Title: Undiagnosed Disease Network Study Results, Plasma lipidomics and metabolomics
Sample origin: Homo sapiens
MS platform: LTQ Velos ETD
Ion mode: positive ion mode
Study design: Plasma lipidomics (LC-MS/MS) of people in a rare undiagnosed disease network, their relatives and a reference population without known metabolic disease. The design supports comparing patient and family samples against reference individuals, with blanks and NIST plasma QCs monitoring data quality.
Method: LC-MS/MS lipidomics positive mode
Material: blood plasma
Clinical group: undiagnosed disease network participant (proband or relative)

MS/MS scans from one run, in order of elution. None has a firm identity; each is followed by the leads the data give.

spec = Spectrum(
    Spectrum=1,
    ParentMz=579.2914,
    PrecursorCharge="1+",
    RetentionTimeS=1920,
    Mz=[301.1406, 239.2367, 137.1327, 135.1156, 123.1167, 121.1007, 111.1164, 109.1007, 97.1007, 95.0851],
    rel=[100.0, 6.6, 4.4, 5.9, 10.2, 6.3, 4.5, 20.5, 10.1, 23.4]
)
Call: Best ion formula, uncertain: C32H44NaO8+. (p = 0.59).
Fragment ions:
m/z 95.0851 C7H11+
m/z 97.1007 C7H13+
m/z 109.1007 C8H13+
m/z 111.1164 C8H15+
m/z 121.1007 C9H13+
m/z 123.1167 C9H15+
m/z 135.1156 C10H15+
m/z 137.1327 C10H17+
m/z 239.2367 C16H31O+
m/z 301.1406 C16H22NaO4+

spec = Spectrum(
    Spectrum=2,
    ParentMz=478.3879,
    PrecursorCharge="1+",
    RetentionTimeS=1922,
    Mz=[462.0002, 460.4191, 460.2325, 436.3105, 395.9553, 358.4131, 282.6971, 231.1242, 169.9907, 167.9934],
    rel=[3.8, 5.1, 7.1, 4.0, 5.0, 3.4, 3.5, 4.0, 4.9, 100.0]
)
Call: Best ion formula, uncertain: C29H52NO4+. A better scan would help confirm this. Some main peaks are unassigned, so the spectrum may be mixed.

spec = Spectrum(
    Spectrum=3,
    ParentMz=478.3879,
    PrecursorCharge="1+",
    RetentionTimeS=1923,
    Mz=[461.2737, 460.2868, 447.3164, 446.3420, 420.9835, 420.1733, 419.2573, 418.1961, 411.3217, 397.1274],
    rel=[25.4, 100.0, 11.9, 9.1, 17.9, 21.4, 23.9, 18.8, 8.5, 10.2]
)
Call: Best ion formula, uncertain: C29H52NO4+. A better scan would help confirm this. Some main peaks are unassigned, so the spectrum may be mixed.

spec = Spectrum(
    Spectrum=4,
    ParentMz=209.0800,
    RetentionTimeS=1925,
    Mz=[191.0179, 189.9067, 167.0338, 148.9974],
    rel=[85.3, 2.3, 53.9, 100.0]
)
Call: Reads as calcium adduct ion (CaC5H17N2O4+). A better scan would help confirm this. (p = 0.73)

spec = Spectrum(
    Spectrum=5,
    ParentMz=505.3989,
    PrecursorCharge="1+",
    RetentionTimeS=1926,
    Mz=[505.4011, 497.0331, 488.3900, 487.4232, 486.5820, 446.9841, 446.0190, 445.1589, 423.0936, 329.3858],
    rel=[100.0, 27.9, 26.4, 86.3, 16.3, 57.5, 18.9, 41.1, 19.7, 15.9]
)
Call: Best ion formula, uncertain: C30H53N2O4+. A better scan would help confirm this.

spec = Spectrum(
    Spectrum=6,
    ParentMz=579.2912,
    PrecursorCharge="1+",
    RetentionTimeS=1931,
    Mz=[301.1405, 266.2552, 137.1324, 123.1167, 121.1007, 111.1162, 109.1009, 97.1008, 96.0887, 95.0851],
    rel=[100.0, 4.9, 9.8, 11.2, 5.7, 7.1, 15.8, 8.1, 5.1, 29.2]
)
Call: Best ion formula, uncertain: C32H44NaO8+. (p = 0.59).
Fragment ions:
m/z 95.0851 C7H11+
m/z 97.1008 C7H13+
m/z 109.1009 C8H13+
m/z 111.1162 C8H15+
m/z 121.1007 C9H13+
m/z 123.1167 C9H15+
m/z 137.1324 C10H17+
m/z 301.1405 C16H22NaO4+

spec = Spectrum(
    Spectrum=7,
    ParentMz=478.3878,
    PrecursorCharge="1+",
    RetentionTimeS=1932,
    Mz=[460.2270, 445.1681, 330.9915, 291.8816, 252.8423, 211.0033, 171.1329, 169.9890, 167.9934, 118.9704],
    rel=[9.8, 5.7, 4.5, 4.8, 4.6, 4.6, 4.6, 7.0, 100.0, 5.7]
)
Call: Best ion formula, uncertain: C29H52NO4+. A better scan would help confirm this. Some main peaks are unassigned, so the spectrum may be mixed.

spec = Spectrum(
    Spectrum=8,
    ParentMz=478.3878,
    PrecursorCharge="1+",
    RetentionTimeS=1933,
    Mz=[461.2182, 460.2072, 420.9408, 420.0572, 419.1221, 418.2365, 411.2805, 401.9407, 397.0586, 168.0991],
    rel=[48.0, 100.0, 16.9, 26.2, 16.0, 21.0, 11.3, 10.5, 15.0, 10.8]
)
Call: Best ion formula, uncertain: C29H52NO4+. A better scan would help confirm this. Some main peaks are unassigned, so the spectrum may be mixed.

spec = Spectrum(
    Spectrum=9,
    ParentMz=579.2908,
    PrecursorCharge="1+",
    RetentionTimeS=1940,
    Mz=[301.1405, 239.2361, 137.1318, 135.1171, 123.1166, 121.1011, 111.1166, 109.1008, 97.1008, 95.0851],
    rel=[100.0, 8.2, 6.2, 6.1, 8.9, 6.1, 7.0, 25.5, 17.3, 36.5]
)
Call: Best ion formula, uncertain: C32H44NaO8+. (p = 0.59).
Fragment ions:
m/z 95.0851 C7H11+
m/z 97.1008 C7H13+
m/z 109.1008 C8H13+
m/z 111.1166 C8H15+
m/z 121.1011 C9H13+
m/z 123.1166 C9H15+
m/z 135.1171 C10H15+
m/z 137.1318 C10H17+
m/z 239.2361 C16H31O+
m/z 301.1405 C16H22NaO4+

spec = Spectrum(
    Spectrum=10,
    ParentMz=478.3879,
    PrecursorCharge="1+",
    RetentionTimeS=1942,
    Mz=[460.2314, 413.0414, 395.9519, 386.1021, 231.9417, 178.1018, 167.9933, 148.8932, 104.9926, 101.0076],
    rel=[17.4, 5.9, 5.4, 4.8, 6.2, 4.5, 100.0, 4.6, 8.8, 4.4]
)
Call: Best ion formula, uncertain: C29H52NO4+. A better scan would help confirm this. Some main peaks are unassigned, so the spectrum may be mixed.

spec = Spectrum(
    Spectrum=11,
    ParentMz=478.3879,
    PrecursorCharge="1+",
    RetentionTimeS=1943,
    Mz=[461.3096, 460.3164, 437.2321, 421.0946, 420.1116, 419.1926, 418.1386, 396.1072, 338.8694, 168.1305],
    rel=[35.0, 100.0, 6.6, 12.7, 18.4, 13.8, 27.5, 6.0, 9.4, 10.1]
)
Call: Best ion formula, uncertain: C29H52NO4+. A better scan would help confirm this. Some main peaks are unassigned, so the spectrum may be mixed.

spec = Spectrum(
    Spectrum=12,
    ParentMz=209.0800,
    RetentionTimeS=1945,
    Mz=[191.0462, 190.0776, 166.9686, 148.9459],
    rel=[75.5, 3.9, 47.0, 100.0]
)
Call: Ion formula C11H13O4+; adduct and structure open. A better scan would help confirm this. Some main peaks are unassigned, so the spectrum may be mixed.

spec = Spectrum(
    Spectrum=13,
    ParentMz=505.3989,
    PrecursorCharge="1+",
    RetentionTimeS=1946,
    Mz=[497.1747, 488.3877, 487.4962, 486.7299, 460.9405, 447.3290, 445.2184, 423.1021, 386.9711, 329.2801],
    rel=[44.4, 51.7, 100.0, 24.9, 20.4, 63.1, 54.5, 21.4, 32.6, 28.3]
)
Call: Best ion formula, uncertain: C30H53N2O4+. A better scan would help confirm this. Some main peaks are unassigned, so the spectrum may be mixed.

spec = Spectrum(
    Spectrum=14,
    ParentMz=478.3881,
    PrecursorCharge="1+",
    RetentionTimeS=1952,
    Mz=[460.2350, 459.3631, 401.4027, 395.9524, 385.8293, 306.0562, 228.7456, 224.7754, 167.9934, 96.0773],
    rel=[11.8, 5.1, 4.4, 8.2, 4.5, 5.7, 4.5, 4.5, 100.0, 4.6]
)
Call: Best ion formula, uncertain: C29H52NO4+. A better scan would help confirm this. Some main peaks are unassigned, so the spectrum may be mixed.

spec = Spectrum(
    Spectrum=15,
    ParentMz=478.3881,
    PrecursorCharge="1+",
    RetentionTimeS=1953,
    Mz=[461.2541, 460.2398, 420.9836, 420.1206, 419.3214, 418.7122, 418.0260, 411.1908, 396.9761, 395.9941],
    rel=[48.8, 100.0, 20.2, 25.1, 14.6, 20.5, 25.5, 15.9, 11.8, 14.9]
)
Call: Best ion formula, uncertain: C29H52NO4+. Some main peaks are unassigned, so the spectrum may be mixed.
